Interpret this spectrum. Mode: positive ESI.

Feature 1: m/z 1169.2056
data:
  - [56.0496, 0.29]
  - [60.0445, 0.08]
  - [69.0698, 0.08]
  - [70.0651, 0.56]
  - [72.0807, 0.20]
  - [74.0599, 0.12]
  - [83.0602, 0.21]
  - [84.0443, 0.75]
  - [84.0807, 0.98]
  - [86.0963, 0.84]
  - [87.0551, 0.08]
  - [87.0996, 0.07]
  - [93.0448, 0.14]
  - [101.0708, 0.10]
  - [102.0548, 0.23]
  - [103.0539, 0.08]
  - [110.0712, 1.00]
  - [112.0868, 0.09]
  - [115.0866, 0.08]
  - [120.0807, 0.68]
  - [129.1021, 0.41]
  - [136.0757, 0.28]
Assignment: Low-mass fragments fit 129.1021 C6H13N2O+, 120.0807 C8H10N+, 110.0712 C5H8N3+, 86.0963 C5H12N+, 84.0807 C5H10N+, 84.0443 C4H6NO+, 70.0651 C4H8N+, 56.0496 C3H6N+. Often a marker: 120.0807 (phenylalanine immonium), 110.0712 (histidine immonium), 86.0963 (leucine or isoleucine immonium); isomers are possible. RT 4.8 min.

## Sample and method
Organism: Mus musculus
MS platform: Q Exactive
Genotype: Baat knockout
Extract: 70% methanol
Material: liver
Study: BAAT knockout mouse metabolome
